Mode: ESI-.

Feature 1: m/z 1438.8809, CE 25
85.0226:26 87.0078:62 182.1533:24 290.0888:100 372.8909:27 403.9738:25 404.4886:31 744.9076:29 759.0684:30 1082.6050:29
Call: Tentatively GM2 d20:1/20:0, CCCCCCCCCCCCCCCC=CC(O)C(COC1OC(CO)C(OC2OC(CO)C(OC3OC(CO)C(O)C(O)C3NC(C)=O)C(OC3(C(=O)O)CC(O)C(NC(C)=O)C(C(O)C(O)CO)O3)C2O)C(O)C1O)NC(=O)CCCCCCCCCCCCCCCCCCC or a related isomer (C71H129N3O26, [M-H]-). A better scan would help confirm this. (p = 0.51). Elutes at 672 s.
Chance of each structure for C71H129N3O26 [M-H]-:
GM2 d18:1/22:0, CCCCCCCCCCCCCC=CC(O)C(COC1OC(CO)C(OC2OC(CO)C(OC3OC(CO)C(O)C(O)C3NC(C)=O)C(OC3(C(=O)O)CC(O)C(NC(C)=O)C(C(O)C(O)CO)O3)C2O)C(O)C1O)NC(=O)CCCCCCCCCCCCCCCCCCCCC, p=26%
GM2 d20:1/20:0, CCCCCCCCCCCCCCCC=CC(O)C(COC1OC(CO)C(OC2OC(CO)C(OC3OC(CO)C(O)C(O)C3NC(C)=O)C(OC3(C(=O)O)CC(O)C(NC(C)=O)C(C(O)C(O)CO)O3)C2O)C(O)C1O)NC(=O)CCCCCCCCCCCCCCCCCCC, p=7%
something else, p=67%
Fragment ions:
290.0888 C11H16NO8-
403.9738 C9H8O18-•
1082.6050 C51H90N2O22-•

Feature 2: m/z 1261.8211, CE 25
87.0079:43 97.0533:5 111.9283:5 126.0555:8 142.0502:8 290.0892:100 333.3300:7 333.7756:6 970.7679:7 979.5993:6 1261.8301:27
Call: Ion C65H117N2O21-, likely [M-H]- of C65H118N2O21; structure open. (p = 0.87). Elutes at 673 s.
Chance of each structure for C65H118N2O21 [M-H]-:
GM3 d18:1/24:1, CCCCCCCCC=CCCCCCCCCCCCCCC(=O)NC(COC1OC(CO)C(OC2OC(CO)C(O)C(OC3(C(=O)O)CC(O)C(NC(C)=O)C(C(O)C(O)CO)O3)C2O)C(O)C1O)C(O)C=CCCCCCCCCCCCCC, p=18%
GM3 d20:1/22:1, CCCCCCCCC=CCCCCCCCCCCCC(=O)NC(COC1OC(CO)C(OC2OC(CO)C(O)C(OC3(C(=O)O)CC(O)C(NC(C)=O)C(C(O)C(O)CO)O3)C2O)C(O)C1O)C(O)C=CCCCCCCCCCCCCCCC, p=12%
CCCCCCC=CCCCCCCCCCC(=O)NC(COC1OC(CO)C(OC2OC(CO)C(O)C(OC3(C(=O)O)CC(O)C(NC(C)=O)C(C(O)C(O)CO)O3)C2O)C(O)C1O)C(O)C=CCCCCCCCCCCCCCCCCCCC, p=4%
something else, p=66%
Fragment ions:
290.0892 C11H16NO8-
979.5993 C48H87N2O18-
1261.8301 precursor

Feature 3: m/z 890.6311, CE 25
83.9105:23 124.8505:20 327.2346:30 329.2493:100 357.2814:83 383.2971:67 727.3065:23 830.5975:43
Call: A weak lead: PC O-42:7, C50H88NO7P, [M+HCOO]-. A better scan would help confirm this. (p = 0.67). Elutes at 673 s.
Fragment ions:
327.2346 C22H31O2-
329.2493 C22H33O2-
357.2814 C24H37O2-
383.2971 C26H39O2-

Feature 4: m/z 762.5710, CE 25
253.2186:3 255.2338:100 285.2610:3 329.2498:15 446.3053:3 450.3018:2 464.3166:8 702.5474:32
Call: Ion C41H81NO9P-, likely [M+HCOO]- of C40H80NO7P; structure open. Class: Glycerophospholipids. (p = 0.90). Elutes at 673 s.
Fragment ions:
255.2338 C16H31O2-
329.2498 C22H33O2-
464.3166 C23H47NO6P-
702.5474 C39H77NO7P- (loss of C2H4O2)

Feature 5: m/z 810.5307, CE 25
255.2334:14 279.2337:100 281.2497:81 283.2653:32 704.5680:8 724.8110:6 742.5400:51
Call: Ion C44H77NO10P-, likely [M+HCOO]- of C43H76NO8P; structure open. A better scan would help confirm this. (p = 0.86). Elutes at 674 s.
Fragment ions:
255.2334 C16H31O2-
279.2337 C18H31O2-
281.2497 C18H33O2-
283.2653 C18H35O2-

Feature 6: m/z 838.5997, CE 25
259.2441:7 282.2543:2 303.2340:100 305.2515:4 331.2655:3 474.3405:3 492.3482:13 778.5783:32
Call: Ion C47H85NO9P-, likely [M+HCOO]- of C46H84NO7P; structure open. (p = 0.93). Elutes at 675 s.
Fragment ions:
259.2441 C19H31-
303.2340 C20H31O2-
492.3482 C25H51NO6P-
778.5783 C45H81NO7P- (loss of C2H4O2)

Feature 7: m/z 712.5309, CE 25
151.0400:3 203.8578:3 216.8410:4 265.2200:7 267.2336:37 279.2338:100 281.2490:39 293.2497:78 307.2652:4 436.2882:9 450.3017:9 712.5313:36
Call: Ion formula probably C40H75NO7P-. Elutes at 676 s.
Fragment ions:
267.2336 C17H31O2-
279.2338 C18H31O2-
281.2490 C18H33O2-
293.2497 C19H33O2-
450.3017 C22H45NO6P-
712.5313 precursor

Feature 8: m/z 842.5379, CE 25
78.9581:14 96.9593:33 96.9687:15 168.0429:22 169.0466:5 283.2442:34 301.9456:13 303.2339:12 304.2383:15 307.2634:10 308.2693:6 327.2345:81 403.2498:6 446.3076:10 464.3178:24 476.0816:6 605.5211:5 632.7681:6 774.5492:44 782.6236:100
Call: Ion formula probably C46H78NNaO9P-. This ion alone may not settle the call. (p = 0.66). Elutes at 676 s.
Fragment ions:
283.2442 C21H31-
303.2339 C20H31O2-
307.2634 C18H36NaO2-
327.2345 C22H31O2-
403.2498 C24H35O5-
446.3076 C30H40NO2-
464.3178 C30H42NO3-
774.5492 C45H77NO7P- (loss of CHNaO2)

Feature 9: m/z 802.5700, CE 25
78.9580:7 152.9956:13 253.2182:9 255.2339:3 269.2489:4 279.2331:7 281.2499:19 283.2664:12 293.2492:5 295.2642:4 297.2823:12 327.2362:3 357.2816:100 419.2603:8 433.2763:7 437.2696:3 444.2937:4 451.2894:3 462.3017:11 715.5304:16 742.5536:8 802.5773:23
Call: Likely the lipid PE O-42:8 (C47H80NO7P, [M-H]-). What was isolated is the M+2 isotope of that ion. (p = 0.78). Elutes at 678 s.

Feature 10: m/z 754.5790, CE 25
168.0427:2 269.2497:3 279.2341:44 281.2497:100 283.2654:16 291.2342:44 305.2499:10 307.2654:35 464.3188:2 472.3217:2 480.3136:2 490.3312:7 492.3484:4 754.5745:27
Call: Ion C43H81NO7P-, likely [M-H]- of C43H82NO7P; structure open. Class: Glycerophospholipids. (p = 0.98) The spectrum may be mixed. Elutes at 679 s.
Fragment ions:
279.2341 C18H31O2-
281.2497 C18H33O2-
283.2654 C18H35O2-
291.2342 C19H31O2-
305.2499 C20H33O2-
307.2654 C20H35O2-
490.3312 C25H49NO6P-
492.3484 C25H51NO6P-
754.5745 precursor

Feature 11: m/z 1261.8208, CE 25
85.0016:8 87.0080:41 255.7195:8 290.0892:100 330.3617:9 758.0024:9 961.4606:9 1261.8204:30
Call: Tentatively GM3 d18:1/24:1, CCCCCCCCC=CCCCCCCCCCCCCCC(=O)NC(COC1OC(CO)C(OC2OC(CO)C(O)C(OC3(C(=O)O)CC(O)C(NC(C)=O)C(C(O)C(O)CO)O3)C2O)C(O)C1O)C(O)C=CCCCCCCCCCCCCC or a related isomer (C65H118N2O21, [M-H]-). (p = 0.55). Elutes at 680 s.
Chance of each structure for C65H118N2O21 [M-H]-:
GM3 d18:1/24:1, CCCCCCCCC=CCCCCCCCCCCCCCC(=O)NC(COC1OC(CO)C(OC2OC(CO)C(O)C(OC3(C(=O)O)CC(O)C(NC(C)=O)C(C(O)C(O)CO)O3)C2O)C(O)C1O)C(O)C=CCCCCCCCCCCCCC, p=55%
GM3 d20:1/22:1, CCCCCCCCC=CCCCCCCCCCCCC(=O)NC(COC1OC(CO)C(OC2OC(CO)C(O)C(OC3(C(=O)O)CC(O)C(NC(C)=O)C(C(O)C(O)CO)O3)C2O)C(O)C1O)C(O)C=CCCCCCCCCCCCCCCC, p=4%
something else, p=41%
Fragment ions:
290.0892 C11H16NO8-
1261.8204 precursor

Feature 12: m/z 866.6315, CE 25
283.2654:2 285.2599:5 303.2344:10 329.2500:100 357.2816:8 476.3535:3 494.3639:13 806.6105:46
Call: A weak lead: PC O-40:5, C48H88NO7P, [M+HCOO]-. (p = 0.63). Elutes at 683 s.
Fragment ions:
285.2599 C21H33-
303.2344 C20H31O2-
329.2500 C22H33O2-
357.2816 C24H37O2-
494.3639 C25H53NO6P-
806.6105 C47H85NO7P- (loss of C2H4O2)

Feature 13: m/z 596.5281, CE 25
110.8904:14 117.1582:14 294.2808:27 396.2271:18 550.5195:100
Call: Composition C36H70NO5-; not identified further. A better scan would help confirm this. Elutes at 683 s.

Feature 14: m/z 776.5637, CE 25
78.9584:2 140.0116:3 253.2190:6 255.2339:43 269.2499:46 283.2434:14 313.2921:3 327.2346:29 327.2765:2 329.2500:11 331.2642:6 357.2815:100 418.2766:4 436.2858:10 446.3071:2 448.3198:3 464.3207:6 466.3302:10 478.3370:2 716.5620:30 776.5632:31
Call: Ion C45H79NO7P-, likely [M-H]- of C45H80NO7P; structure open. A better scan would help confirm this. (p = 0.92). Elutes at 684 s.
Fragment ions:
253.2190 C16H29O2-
255.2339 C16H31O2-
269.2499 C17H33O2-
283.2434 C21H31-
327.2346 C22H31O2-
329.2500 C22H33O2-
357.2815 C24H37O2-
436.2858 C21H43NO6P-
776.5632 precursor

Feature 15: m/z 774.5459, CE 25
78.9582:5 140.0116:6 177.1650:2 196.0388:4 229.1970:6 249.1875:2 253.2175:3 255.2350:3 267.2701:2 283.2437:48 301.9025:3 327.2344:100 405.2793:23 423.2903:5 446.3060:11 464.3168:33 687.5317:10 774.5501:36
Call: A weak lead: PE O-40:7, C45H78NO7P, [M-H]-. (p = 0.56). Elutes at 684 s.
Fragment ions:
140.0116 C2H7NO4P-
196.0388 C5H11NO5P-
229.1970 C17H25-
283.2437 C21H31-
327.2344 C22H31O2-
405.2793 C21H42O5P-
423.2903 C21H44O6P-
446.3060 C23H45NO5P-
464.3168 C23H47NO6P-
774.5501 precursor

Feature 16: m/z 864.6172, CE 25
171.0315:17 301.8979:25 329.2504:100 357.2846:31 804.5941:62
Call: Ion C49H87NO9P-, likely [M+HCOO]- of C48H86NO7P; structure open. A better scan would help confirm this. (p = 0.74). Elutes at 685 s.
Fragment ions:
171.0315 C7H7O5-
329.2504 C22H33O2-
804.5941 C47H83NO7P- (loss of C2H4O2)

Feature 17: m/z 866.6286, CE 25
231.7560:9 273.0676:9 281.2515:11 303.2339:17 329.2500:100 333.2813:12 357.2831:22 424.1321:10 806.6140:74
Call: A weak lead: PC O-40:5, C48H88NO7P, [M+HCOO]-. (p = 0.62). Elutes at 690 s.
Fragment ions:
303.2339 C20H31O2-
329.2500 C22H33O2-
333.2813 C22H37O2-

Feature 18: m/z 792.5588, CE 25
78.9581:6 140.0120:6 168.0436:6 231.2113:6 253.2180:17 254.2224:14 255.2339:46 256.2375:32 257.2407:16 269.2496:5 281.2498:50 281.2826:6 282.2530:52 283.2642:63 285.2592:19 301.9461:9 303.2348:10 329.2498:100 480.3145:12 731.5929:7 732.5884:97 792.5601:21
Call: Ion C45H79NO8P-, likely [M-H]- of C45H80NO8P; structure open. The spectrum may be mixed. Elutes at 690 s.

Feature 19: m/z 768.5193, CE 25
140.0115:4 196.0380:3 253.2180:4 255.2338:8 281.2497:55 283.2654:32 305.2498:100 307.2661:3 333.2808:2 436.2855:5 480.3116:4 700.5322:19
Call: Likely the lipid PE O-34:2 (C39H76NO7P, [M-H+HCOONa]-). This ion alone may not settle the call. (p = 0.89) The spectrum may be mixed. Elutes at 692 s.
Fragment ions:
253.2180 C16H29O2-
255.2338 C16H31O2-
281.2497 C18H33O2-
283.2654 C18H35O2-
305.2498 C20H33O2-
436.2855 C21H43NO6P-
480.3116 C23H47NO7P-
700.5322 C39H75NO7P- (loss of CHNaO2)

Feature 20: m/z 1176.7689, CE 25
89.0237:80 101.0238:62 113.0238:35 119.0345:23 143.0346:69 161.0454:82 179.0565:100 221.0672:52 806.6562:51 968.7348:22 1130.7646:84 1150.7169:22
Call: Ion formula probably C61H110NO20-. (p = 0.75). Elutes at 693 s.
Fragment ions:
113.0238 C5H5O3-
119.0345 C4H7O4-
143.0346 C6H7O4-
161.0454 C6H9O5-
179.0565 C6H11O6-
221.0672 C8H13O7-
806.6562 C48H88NO8-
968.7348 C59H100O10-•

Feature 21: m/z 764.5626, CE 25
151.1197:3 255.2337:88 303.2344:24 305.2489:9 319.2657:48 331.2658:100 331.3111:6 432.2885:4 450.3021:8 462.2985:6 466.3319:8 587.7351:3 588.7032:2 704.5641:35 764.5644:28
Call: Likely the lipid PC O-36:5 (C44H80NO7P, [M-H]-). (p = 0.80). Elutes at 694 s.
Fragment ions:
255.2337 C16H31O2-
303.2344 C20H31O2-
305.2489 C20H33O2-
319.2657 C21H35O2-
331.2658 C22H35O2-
466.3319 C23H49NO6P-
764.5644 precursor

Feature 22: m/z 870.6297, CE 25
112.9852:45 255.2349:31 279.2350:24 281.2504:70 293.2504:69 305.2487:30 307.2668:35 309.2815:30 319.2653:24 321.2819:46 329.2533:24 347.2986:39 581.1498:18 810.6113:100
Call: Composition C48H89NO10P-; not identified further. (p = 0.92). Elutes at 694 s.
Fragment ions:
281.2504 C18H33O2-
293.2504 C19H33O2-
305.2487 C20H33O2-
309.2815 C20H37O2-
319.2653 C21H35O2-
321.2819 C21H37O2-

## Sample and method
Organism or sample type: Homo sapiens
Acquired on: ABI Sciex 6600 TripleTOF
Sample metadata: strain: PLC/PRF/5 (PLC) hepatocellular carcinoma cell line; genotype: wild type; material: Cultured cells; chromatography: HILIC; ACQUITY UPLC BEH Amide (100 x 2.1mm,1.7um)
Project: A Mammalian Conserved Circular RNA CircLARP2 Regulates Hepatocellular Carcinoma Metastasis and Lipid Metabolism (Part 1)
